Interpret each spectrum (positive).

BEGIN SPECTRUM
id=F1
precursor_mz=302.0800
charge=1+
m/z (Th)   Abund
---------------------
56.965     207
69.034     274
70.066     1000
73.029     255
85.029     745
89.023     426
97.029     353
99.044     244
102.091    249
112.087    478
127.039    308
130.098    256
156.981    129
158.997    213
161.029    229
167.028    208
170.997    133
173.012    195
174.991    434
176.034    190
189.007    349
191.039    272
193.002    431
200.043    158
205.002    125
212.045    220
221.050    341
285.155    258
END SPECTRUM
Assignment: Low-mass fragments fit 89.023 C3H5O3+, 85.029 C4H5O2+, 73.029 C3H5O2+, 70.066 C4H8N+. Often a marker: 70.066 (proline immonium); isomers are possible. Observed at 22 s.

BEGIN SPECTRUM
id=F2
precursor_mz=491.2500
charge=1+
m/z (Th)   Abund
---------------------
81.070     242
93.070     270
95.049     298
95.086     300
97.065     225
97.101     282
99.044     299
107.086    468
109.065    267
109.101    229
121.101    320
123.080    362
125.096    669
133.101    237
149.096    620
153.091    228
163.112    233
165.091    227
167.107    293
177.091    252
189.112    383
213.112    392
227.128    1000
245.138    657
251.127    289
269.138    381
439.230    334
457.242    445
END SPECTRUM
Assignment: Ion formula probably C24H35N4O7+. The call may need more than this one scan. Observed at 171 s.
Peaks: 81.070 C6H9+; 93.070 C7H9+; 95.049 C6H7O+; 95.086 C7H11+; 97.065 C6H9O+; 97.101 C7H13+; 99.044 C5H7O2+; 107.086 C8H11+; 109.065 C7H9O+; 109.101 C8H13+; 121.101 C9H13+; 125.096 C8H13O+; 133.101 C10H13+; 149.096 C10H13O+; 153.091 C9H13O2+; 163.112 C11H15O+; 165.091 C10H13O2+; 167.107 C10H15O2+; 177.091 C11H13O2+

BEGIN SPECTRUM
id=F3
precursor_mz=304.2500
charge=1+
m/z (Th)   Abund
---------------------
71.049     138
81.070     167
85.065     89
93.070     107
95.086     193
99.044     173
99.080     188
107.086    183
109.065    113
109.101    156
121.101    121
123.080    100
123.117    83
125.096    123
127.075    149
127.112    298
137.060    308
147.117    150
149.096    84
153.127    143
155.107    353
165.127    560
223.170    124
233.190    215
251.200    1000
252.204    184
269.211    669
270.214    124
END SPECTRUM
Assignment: Likely formula C16H30O4 ([M+NH4]+, ion C16H34NO4+). Observed at 175 s.
Peaks: 71.049 C4H7O+; 81.070 C6H9+; 85.065 C5H9O+; 93.070 C7H9+; 95.086 C7H11+; 99.044 C5H7O2+; 99.080 C6H11O+; 107.086 C8H11+; 109.065 C7H9O+; 109.101 C8H13+; 121.101 C9H13+; 123.117 C9H15+; 125.096 C8H13O+; 127.075 C7H11O2+; 127.112 C8H15O+; 137.060 C8H9O2+; 147.117 C11H15+; 149.096 C10H13O+; 153.127 C10H17O+; 155.107 C9H15O2+; 165.127 C11H17O+; 223.170 C14H23O2+; 233.190 C16H25O+; 251.200 C16H27O2+; 269.211 C16H29O3+

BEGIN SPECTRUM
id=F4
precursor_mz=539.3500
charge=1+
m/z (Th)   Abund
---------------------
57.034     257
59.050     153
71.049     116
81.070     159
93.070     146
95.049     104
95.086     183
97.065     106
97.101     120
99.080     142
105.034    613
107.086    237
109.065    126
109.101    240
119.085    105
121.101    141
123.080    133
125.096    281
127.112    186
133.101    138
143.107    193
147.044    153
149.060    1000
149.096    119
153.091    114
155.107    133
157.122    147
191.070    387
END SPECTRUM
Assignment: Low-mass fragments fit 133.101 C10H13+, 121.101 C9H13+, 119.085 C9H11+, 109.101 C8H13+, 107.086 C8H11+, 97.101 C7H13+, 95.086 C7H11+, 93.070 C7H9+, 81.070 C6H9+, 59.050 C3H7O+, 57.034 C3H5O+. Formula candidates: C30H52O6P+ 0.33. Observed at 237 s.

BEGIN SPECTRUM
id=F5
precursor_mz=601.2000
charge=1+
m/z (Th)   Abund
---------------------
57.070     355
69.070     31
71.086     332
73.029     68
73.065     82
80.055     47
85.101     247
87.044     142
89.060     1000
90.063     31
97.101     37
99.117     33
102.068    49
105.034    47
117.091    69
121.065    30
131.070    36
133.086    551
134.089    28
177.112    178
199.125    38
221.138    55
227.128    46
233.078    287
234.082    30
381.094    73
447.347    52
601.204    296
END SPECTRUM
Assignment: Ion formula probably C32H34NaO10+. Another ion of the same compound would help confirm this. Observed at 269 s.
Peaks: 57.070 C4H9+; 71.086 C5H11+; 73.029 C3H5O2+; 73.065 C4H9O+; 85.101 C6H13+; 87.044 C4H7O2+; 89.060 C4H9O2+; 105.034 C7H5O+; 117.091 C6H13O2+; 133.086 C6H13O3+; 177.112 C8H17O4+; 221.138 C10H21O5+; 227.128 C12H19O4+; 233.078 C11H14NaO4+; 601.204 C32H34NaO10+ (precursor)

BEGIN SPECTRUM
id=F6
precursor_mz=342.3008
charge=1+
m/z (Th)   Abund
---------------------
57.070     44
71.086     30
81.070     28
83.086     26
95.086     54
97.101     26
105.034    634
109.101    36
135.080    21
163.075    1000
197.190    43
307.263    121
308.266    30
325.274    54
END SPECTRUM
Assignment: Ion formula probably C20H40NO3+. Observed at 301 s.

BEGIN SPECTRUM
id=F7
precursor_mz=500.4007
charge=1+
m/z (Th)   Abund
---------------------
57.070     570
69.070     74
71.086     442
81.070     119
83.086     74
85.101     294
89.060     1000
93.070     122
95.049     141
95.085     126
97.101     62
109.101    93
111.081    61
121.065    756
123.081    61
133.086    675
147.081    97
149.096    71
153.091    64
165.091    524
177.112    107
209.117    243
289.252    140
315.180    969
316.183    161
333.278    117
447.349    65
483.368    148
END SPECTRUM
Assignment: Low-mass fragments fit 109.101 C8H13+, 97.101 C7H13+, 95.085 C7H11+, 93.070 C7H9+, 89.060 C4H9O2+, 85.101 C6H13+, 83.086 C6H11+, 81.070 C6H9+, 71.086 C5H11+, 69.070 C5H9+, 57.070 C4H9+. Often a marker: 89.060 (polyethylene glycol unit); isomers are possible. Observed at 302 s.

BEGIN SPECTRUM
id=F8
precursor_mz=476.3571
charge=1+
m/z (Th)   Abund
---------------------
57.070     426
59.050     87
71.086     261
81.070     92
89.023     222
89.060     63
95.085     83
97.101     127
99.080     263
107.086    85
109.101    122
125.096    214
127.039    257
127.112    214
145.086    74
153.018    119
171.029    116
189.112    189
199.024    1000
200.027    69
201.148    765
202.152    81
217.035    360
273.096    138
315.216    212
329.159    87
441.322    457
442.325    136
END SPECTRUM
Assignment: Ion formula probably C25H50NO7+. Another ion of the same compound would help confirm this. Observed at 305 s.
Peaks: 57.070 C4H9+; 59.050 C3H7O+; 71.086 C5H11+; 81.070 C6H9+; 89.023 C3H5O3+; 95.085 C7H11+; 97.101 C7H13+; 99.080 C6H11O+; 107.086 C8H11+; 109.101 C8H13+; 125.096 C8H13O+; 127.039 C6H7O3+; 127.112 C8H15O+; 145.086 C7H13O3+; 153.018 C7H5O4+; 171.029 C7H7O5+; 189.112 C9H17O4+; 201.148 C11H21O3+; 315.216 C17H31O5+; 441.322 C25H45O6+

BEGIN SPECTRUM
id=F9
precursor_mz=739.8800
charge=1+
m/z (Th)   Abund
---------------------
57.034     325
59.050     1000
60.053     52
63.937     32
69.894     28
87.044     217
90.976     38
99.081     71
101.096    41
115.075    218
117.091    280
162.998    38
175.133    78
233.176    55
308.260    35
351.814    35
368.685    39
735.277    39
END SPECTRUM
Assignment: Low-mass fragments fit 87.044 C4H7O2+, 59.050 C3H7O+, 57.034 C3H5O+. Observed at 415 s.

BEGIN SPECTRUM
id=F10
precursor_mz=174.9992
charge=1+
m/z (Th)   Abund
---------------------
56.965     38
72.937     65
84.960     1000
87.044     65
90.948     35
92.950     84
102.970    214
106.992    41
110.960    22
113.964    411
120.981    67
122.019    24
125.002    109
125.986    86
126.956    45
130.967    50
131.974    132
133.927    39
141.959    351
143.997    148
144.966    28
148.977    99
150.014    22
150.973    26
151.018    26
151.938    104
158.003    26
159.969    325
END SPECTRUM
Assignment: Likely inorganic or metal-containing ion. Observed at 472 s.

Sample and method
Source: Homo sapiens
Mass spectrometer: Q Exactive
Study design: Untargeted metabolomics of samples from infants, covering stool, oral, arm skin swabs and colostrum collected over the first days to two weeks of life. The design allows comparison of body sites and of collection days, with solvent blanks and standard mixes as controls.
Extract: ethanol-water (9:1)
Method: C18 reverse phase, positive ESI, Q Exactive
Material: arm skin swab
MassIVE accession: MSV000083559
